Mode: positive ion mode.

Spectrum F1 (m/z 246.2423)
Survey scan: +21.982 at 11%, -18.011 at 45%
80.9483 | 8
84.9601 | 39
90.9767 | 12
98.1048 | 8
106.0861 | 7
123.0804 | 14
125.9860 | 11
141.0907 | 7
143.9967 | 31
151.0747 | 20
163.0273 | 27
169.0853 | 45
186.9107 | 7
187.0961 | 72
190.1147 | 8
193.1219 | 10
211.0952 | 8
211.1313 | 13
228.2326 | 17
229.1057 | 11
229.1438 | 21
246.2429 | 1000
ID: Tentative composition C14H32NO2+. The call may need more than this one scan. Eluted at 21.0 min. CE 25.

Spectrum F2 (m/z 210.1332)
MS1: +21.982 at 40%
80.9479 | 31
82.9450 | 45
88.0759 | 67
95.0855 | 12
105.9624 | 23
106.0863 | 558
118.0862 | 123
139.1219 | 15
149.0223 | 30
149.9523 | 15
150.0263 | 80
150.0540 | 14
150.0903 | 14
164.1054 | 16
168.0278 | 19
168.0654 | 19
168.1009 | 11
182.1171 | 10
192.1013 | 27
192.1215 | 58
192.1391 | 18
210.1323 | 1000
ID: [M+H]+ of C8H19NO5; best candidate, uncertain: bis-tris, OCCN(CCO)C(CO)(CO)CO. Class: Organonitrogen compounds. Confidence 0.67. Eluted at 21.0 min. CE 25.
Assigned peaks: 88.0759 C4H10NO+; 106.0863 C4H12NO2+; 118.0862 C5H12NO2+ loss of C3H8O3; 210.1323 C8H20NO5+ (precursor)
Structure candidates for C8H19NO5 [M+H]+, most likely first: bis-tris, OCCN(CCO)C(CO)(CO)CO, p=67%; OCCN(CCO)CC(O)C(O)CO (in silico), p=3%; other, p=30%

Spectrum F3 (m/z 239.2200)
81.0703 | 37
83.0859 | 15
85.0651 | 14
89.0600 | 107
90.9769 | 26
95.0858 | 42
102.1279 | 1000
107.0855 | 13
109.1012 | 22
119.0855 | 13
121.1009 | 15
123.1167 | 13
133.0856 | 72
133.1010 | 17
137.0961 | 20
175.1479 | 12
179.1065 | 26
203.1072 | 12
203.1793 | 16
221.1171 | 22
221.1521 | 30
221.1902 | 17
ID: Small ions: 102.1279 C6H16N+. No confident formula. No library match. Eluted at 21.1 min. CE 25.

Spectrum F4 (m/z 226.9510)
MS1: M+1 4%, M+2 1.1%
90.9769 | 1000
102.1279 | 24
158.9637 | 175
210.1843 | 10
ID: Probably not a sample metabolite as such: salt cluster ion, C3HO4F3Na3+. Confidence 0.97. Eluted at 21.1 min. CE 25.

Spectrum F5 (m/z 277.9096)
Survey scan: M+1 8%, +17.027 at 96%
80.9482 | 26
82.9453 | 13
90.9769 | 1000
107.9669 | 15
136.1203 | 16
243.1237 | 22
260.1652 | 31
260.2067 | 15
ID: Reads as inorganic or metal-containing ion. Confidence 0.80. Eluted at 21.1 min. CE 25.

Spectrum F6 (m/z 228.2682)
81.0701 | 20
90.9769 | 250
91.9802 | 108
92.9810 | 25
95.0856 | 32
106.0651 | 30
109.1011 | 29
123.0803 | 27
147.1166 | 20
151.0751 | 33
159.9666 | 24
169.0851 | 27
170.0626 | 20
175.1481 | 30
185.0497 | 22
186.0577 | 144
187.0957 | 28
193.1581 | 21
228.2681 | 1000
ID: Tentative composition C15H34N+. The call may need more than this one scan. The spectrum may be mixed. Eluted at 21.1 min. CE 25.

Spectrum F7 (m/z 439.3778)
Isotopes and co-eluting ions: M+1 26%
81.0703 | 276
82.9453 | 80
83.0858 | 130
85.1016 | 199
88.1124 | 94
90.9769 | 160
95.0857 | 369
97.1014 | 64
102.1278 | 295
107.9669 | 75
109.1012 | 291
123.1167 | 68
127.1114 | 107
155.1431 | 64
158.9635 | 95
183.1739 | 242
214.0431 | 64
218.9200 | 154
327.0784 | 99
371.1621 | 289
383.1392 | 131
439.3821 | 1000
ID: Small ions: 155.1431 C10H19O+, 127.1114 C8H15O+, 123.1167 C9H15+, 109.1012 C8H13+, 102.1278 C6H16N+, 97.1014 C7H13+, 95.0857 C7H11+, 88.1124 C5H14N+, 85.1016 C6H13+, 83.0858 C6H11+, 81.0703 C6H9+. No confident formula. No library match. Eluted at 21.1 min. CE 25.

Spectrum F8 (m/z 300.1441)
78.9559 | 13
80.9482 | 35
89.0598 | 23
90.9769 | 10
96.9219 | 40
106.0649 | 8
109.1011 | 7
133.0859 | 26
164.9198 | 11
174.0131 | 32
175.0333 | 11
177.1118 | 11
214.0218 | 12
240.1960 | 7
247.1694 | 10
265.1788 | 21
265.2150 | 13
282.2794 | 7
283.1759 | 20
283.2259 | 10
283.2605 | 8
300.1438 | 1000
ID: Small ions: 133.0859 C6H13O3+, 109.1011 C8H13+, 106.0649 C7H8N+, 89.0598 C4H9O2+. Commonly read as 133.0859 (polyethylene glycol unit), 89.0598 (polyethylene glycol unit), though other structures fit. No confident formula. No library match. Eluted at 21.1 min. CE 25.

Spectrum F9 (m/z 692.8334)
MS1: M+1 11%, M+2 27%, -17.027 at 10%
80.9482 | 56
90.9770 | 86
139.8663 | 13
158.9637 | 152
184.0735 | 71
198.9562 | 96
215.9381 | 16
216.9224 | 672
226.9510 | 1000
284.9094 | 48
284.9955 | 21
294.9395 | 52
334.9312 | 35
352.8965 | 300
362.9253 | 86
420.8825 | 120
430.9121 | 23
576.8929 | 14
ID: Reads as inorganic or metal-containing ion. Confidence 0.80. Eluted at 21.2 min. CE 25.

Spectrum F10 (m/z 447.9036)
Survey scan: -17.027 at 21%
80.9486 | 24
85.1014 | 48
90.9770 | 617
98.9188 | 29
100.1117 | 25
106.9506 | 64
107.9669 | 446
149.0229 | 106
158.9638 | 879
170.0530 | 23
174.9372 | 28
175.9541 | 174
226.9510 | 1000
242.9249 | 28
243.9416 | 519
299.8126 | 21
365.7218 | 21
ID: Reads as inorganic or metal-containing ion. Confidence 0.80. Eluted at 21.2 min. CE 25.

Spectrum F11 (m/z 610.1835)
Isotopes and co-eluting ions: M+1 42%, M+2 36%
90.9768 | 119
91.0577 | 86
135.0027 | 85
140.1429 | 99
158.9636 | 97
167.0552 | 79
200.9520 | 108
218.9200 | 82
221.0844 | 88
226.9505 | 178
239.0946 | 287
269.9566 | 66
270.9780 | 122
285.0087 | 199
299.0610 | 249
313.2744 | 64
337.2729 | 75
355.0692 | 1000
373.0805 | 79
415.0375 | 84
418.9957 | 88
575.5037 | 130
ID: Reads as siloxane background ion. A better scan would help confirm this. Confidence 0.93. Eluted at 21.2 min. CE 25.

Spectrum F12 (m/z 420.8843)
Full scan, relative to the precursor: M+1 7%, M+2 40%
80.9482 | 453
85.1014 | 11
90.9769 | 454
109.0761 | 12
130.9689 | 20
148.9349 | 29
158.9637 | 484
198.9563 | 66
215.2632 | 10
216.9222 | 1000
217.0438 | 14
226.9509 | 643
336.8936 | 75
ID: Reads as inorganic or metal-containing ion. Confidence 0.80. Eluted at 21.2 min. CE 25.

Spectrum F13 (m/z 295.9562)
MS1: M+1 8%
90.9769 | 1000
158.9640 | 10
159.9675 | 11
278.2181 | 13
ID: Reads as inorganic or metal-containing ion. Confidence 0.80. Eluted at 21.2 min. CE 25.

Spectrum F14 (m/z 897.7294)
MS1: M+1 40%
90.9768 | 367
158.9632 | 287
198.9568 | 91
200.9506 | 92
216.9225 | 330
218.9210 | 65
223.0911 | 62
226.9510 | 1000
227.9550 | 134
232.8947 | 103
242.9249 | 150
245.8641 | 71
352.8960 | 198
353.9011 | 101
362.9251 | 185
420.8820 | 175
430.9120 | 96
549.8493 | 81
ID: The ion is C55H102KO6+. Another ion of the same compound would help confirm this. Some main peaks are unassigned, so the spectrum may be mixed. Eluted at 21.2 min. CE 25.

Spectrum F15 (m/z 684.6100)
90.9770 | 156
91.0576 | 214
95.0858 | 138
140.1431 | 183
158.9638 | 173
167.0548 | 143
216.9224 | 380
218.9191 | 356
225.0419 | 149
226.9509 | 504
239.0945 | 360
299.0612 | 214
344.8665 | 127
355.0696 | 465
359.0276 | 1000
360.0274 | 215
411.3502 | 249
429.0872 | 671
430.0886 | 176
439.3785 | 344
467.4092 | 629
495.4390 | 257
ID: Reads as siloxane background ion. Confidence 0.95. The spectrum may be mixed. Eluted at 21.2 min. CE 25.

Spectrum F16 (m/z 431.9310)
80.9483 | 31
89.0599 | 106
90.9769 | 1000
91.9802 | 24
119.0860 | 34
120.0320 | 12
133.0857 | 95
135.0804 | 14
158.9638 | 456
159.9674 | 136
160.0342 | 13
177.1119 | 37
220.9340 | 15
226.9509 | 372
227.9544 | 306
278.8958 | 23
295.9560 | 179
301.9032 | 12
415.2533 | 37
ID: Reads as inorganic or metal-containing ion. Confidence 0.80. Eluted at 21.2 min. CE 25.

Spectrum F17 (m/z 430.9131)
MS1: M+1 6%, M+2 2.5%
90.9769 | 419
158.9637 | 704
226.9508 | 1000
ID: Reads as inorganic or metal-containing ion. Confidence 0.80. Eluted at 21.2 min. CE 25.

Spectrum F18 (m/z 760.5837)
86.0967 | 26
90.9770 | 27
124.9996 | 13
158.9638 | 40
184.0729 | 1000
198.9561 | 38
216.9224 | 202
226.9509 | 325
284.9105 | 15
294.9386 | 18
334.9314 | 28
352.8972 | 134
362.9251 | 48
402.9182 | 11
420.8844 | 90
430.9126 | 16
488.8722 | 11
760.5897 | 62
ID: Tentatively the lipid PC 34:1 (C42H82NO8P, [M+H]+). Another ion of the same compound would help confirm this. Confidence 0.56. The spectrum may be mixed. Eluted at 21.2 min. CE 25.
Assigned peaks: 184.0729 C5H15NO4P+; 760.5897 C42H83NO8P+ (precursor)

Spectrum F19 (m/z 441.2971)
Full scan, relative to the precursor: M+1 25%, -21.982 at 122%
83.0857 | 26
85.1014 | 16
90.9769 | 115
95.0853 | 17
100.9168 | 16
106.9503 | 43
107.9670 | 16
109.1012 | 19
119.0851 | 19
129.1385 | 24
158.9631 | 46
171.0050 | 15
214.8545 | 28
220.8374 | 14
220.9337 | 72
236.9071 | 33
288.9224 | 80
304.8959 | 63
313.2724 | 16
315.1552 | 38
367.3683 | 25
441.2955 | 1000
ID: The ion is C26H42NaO4+. Another ion of the same compound would help confirm this. Eluted at 21.2 min. CE 25.

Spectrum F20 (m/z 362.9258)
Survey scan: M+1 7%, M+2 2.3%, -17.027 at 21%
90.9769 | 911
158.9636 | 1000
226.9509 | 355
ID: Probably not a sample metabolite as such: salt cluster ion, C5H5O10Na6+. Confidence 0.94. Eluted at 21.2 min. CE 25.

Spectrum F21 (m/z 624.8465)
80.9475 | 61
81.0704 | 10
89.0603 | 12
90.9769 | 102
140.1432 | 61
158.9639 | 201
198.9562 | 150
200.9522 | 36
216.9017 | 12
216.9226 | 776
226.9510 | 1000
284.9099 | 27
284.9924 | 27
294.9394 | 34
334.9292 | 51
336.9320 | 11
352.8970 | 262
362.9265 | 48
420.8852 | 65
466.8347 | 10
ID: Reads as inorganic or metal-containing ion. Confidence 0.80. Eluted at 21.2 min. CE 25.

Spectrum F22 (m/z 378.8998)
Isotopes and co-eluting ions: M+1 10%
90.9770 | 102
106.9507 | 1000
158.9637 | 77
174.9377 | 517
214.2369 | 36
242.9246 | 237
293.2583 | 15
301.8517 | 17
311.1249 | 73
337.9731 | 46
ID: Reads as inorganic or metal-containing ion. Confidence 0.80. Eluted at 21.2 min. CE 25.

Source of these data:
Sample origin: Homo sapiens
Instrument: ABI Sciex 6600 TripleTOF
Sample: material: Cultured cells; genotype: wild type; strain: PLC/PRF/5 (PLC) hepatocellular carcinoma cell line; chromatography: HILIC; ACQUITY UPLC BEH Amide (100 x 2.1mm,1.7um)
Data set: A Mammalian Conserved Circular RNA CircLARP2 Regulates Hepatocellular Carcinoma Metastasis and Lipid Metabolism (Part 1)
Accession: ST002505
